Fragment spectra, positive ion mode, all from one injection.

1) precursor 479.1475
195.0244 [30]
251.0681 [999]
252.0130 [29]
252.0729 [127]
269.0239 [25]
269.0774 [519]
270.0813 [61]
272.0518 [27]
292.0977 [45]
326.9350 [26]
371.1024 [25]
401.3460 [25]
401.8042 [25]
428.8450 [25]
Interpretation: Ion formula C28H24NaO6+; adduct and structure open. This scan alone may not settle the call. (p = 0.97). Retention 330 s.
Annotated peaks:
- 251.0681 C14H12NaO3+
- 269.0774 C14H14NaO4+

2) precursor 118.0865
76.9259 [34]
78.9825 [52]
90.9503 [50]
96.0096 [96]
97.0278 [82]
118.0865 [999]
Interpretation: Ion formula C5H12NO2+; adduct and structure open. Retention 333 s.

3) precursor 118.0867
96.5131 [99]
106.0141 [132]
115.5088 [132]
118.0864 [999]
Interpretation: Ion formula C5H12NO2+; adduct and structure open. This scan alone may not settle the call. Retention 339 s.

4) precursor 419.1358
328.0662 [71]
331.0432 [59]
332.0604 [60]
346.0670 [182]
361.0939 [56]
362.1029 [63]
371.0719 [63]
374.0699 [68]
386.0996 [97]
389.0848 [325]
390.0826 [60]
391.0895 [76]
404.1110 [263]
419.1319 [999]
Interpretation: Likely formula C21H22O9 ([M+H]+, ion C21H23O9+). Retention 339 s.

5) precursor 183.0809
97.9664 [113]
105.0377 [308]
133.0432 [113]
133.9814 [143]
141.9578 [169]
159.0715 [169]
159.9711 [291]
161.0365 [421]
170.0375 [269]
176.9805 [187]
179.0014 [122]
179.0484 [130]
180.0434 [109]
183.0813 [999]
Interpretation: Ion formula C13H11O+; adduct and structure open. This scan alone may not settle the call. Much of the strong signal is not assigned to this ion. Retention 340 s.

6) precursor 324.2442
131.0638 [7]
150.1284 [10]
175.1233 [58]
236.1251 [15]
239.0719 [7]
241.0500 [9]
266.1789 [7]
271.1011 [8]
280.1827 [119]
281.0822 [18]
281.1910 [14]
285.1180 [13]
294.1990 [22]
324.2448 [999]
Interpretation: Likely formula C21H29N3 ([M+H]+, ion C21H30N3+). Likely class: Benzene and substituted derivatives. (p = 0.75). Retention 342 s.
Chance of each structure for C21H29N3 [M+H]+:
- 4-[4-(diethylamino)benzenecarboximidoyl]-N,N-diethylaniline, CCN(CC)c1ccc(C(=N)c2ccc(N(CC)CC)cc2)cc1 45%
- 4-[[4-(diethylamino)phenyl]iminomethyl]-N,N-diethylaniline, CCN(CC)c1ccc(C=Nc2ccc(N(CC)CC)cc2)cc1 9%
- none of these 46%
Annotated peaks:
- 150.1284 C10H16N+
- 175.1233 C11H15N2+
- 280.1827 C18H22N3+
- 294.1990 C19H24N3+
- 324.2448 precursor

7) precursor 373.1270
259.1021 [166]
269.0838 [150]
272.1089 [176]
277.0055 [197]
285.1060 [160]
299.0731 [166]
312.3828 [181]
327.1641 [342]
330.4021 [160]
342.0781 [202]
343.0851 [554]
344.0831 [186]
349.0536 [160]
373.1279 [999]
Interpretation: Ion formula C20H21O7+; adduct and structure open. This scan alone may not settle the call. Much of the strong signal is not assigned to this ion. Retention 344 s.

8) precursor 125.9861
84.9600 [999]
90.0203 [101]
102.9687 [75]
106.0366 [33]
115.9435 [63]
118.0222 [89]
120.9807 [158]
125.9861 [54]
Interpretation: Probably not a sample metabolite as such: calcium adduct ion, CaC3H4NO2+. (p = 0.65). Retention 345 s.

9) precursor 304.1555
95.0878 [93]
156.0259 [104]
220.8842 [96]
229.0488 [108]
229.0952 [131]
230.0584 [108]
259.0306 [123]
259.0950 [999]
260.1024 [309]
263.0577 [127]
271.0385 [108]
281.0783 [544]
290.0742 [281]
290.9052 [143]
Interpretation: Ion formula C17H22NO4+; adduct and structure open. This scan alone may not settle the call. Much of the strong signal is not assigned to this ion. Retention 347 s.

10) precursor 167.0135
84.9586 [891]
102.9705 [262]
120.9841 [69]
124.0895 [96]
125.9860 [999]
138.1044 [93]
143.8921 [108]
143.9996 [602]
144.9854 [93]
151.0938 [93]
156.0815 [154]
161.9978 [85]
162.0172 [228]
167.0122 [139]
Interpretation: Reads as inorganic or metal-containing ion. (p = 0.80). Retention 354 s.

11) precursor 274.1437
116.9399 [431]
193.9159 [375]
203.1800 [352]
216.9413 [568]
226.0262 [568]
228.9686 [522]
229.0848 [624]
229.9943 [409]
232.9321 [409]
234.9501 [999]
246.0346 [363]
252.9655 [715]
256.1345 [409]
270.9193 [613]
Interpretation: Best ion formula, uncertain: C16H20NO3+. Much of the strong signal is not assigned to this ion. Retention 359 s.

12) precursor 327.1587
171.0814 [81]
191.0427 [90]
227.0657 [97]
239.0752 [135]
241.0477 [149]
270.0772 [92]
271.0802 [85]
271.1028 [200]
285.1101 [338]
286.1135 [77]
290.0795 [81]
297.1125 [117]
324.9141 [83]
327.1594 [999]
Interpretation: Likely formula C20H22O4 ([M+H]+, ion C20H23O4+). Retention 360 s.

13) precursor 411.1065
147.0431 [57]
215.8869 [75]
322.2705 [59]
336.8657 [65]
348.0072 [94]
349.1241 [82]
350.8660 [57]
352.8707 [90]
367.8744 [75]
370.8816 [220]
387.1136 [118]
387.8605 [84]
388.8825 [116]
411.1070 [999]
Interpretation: Best ion formula, uncertain: C20H20NaO8+. This scan alone may not settle the call. Retention 361 s.

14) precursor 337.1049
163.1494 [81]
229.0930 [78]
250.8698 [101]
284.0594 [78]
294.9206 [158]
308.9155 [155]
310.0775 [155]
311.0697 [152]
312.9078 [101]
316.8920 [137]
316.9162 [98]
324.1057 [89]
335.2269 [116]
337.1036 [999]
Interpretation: Best ion formula, uncertain: C18H18NaO5+. Another ion of the same compound would help confirm this. Much of the strong signal is not assigned to this ion. Retention 361 s.

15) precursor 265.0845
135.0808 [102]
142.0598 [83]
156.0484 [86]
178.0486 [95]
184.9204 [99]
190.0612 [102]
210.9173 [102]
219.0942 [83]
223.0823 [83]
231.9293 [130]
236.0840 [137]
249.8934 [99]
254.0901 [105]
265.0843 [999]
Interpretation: Ion formula C15H14NaO3+; adduct and structure open. Another ion of the same compound would help confirm this. Retention 365 s.

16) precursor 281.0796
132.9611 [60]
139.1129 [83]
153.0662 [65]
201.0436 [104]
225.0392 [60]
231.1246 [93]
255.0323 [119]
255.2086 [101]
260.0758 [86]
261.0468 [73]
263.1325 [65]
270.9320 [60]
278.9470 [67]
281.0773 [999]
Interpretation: Best ion formula, uncertain: C15H14NaO4+. Another ion of the same compound would help confirm this. Retention 367 s.

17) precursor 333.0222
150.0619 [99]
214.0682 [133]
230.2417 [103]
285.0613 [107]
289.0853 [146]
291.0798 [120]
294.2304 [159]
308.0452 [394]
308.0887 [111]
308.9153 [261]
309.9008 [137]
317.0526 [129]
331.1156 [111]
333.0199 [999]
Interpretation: Ion formula C14H9ClF2N2NaO2+; adduct and structure open. Another ion of the same compound would help confirm this. Much of the strong signal is not assigned to this ion. Retention 370 s.

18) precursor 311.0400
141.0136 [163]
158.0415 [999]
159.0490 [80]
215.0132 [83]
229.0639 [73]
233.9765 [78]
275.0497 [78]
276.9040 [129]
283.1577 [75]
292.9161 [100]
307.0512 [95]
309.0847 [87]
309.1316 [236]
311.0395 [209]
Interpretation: Tentatively Diflubenzuron, O=C(NC(=O)c1c(F)cccc1F)Nc1ccc(Cl)cc1 (C14H9ClF2N2O2, [M+H]+). Likely class: Benzene and substituted derivatives. (p = 0.61). Retention 371 s.
Chance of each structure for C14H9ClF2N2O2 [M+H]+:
- Diflubenzuron, O=C(NC(=O)c1c(F)cccc1F)Nc1ccc(Cl)cc1 61%
- N-[(4-chlorophenyl)carbamoyl]-2,4-difluorobenzamide, O=C(NC(=O)c1ccc(F)cc1F)Nc1ccc(Cl)cc1 5%
- none of these 34%

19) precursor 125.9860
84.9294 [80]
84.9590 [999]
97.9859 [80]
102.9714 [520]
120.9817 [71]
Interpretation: Probably not a sample metabolite as such: calcium adduct ion, CaC3H4NO2+. This scan alone may not settle the call. (p = 0.84). Retention 373 s.

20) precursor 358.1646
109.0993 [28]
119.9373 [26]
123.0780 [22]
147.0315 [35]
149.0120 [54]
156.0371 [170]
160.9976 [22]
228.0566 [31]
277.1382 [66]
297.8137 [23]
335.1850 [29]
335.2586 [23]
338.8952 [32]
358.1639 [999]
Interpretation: Best ion formula, uncertain: C20H24NO5+. This scan alone may not settle the call. Retention 374 s.

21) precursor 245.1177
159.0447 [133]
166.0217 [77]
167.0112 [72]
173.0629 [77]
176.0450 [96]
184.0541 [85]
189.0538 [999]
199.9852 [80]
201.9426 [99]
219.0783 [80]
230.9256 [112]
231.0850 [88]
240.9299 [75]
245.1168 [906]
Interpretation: [M+H]+ of C15H16O3; a weak lead is Osthole, COc1ccc2ccc(=O)oc2c1CC=C(C)C or something close to it. Likely class: Coumarins and derivatives. (p = 0.55). Retention 378 s.
Chance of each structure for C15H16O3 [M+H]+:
- Osthole, COc1ccc2ccc(=O)oc2c1CC=C(C)C 34%
- none of these 66%
Annotated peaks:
- 159.0447 C10H7O2+
- 189.0538 C11H9O3+
- 245.1168 precursor

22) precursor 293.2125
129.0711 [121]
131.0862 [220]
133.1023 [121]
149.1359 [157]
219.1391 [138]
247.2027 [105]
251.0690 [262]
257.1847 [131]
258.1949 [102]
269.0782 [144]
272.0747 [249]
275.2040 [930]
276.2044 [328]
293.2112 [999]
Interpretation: Best ion formula, uncertain: C18H29O3+. Retention 388 s.

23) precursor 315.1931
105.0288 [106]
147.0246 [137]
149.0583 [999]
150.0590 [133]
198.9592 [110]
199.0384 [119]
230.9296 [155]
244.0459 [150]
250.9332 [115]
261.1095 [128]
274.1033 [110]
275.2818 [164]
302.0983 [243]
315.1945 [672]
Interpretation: Best ion formula, uncertain: C20H27O3+. This scan alone may not settle the call. Retention 388 s.

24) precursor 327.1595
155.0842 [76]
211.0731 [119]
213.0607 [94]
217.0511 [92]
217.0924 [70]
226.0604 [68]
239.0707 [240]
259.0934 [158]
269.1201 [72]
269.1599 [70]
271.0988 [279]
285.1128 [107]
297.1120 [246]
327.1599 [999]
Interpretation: Best ion formula, uncertain: C20H23O4+. Retention 390 s.

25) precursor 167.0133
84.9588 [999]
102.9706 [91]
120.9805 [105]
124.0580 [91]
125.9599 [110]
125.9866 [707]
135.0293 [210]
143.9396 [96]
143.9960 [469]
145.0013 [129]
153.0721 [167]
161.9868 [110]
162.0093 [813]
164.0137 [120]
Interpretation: Probably not a sample metabolite as such: calcium adduct ion, CaC5H7N2O2+. This scan alone may not settle the call. (p = 0.81). Retention 391 s.

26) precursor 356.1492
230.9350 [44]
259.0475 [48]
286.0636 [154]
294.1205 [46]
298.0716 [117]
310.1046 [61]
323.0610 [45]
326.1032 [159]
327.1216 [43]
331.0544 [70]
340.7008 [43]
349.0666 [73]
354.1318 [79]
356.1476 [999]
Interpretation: Best ion formula, uncertain: C20H22NO5+. This scan alone may not settle the call. Retention 393 s.

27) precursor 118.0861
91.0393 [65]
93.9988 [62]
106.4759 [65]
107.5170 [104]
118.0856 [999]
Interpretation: Ion formula C5H12NO2+; adduct and structure open. This scan alone may not settle the call. Retention 401 s.

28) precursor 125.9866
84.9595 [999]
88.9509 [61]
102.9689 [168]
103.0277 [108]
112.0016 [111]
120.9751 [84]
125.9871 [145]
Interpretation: Probably not a sample metabolite as such: calcium adduct ion, CaC3H4NO2+. This scan alone may not settle the call. (p = 0.85). Retention 405 s.

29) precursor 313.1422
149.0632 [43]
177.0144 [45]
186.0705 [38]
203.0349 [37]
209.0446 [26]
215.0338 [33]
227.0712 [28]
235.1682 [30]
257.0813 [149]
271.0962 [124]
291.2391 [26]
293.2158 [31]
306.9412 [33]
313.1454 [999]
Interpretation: Likely formula C19H20O4 ([M+H]+, ion C19H21O4+). Retention 406 s.

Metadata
Organism: Citrus sinensis
Acquired on: maXis 4G
Preparation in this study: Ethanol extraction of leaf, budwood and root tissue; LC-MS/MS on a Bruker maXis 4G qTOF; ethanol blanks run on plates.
Disease rating: 4
Health: Sick
Extract: ethanol
Material: Budwood
Strain: Parson Brown scion
Setting: orchard grove
Genotype: rootstock Sour Orange
Project: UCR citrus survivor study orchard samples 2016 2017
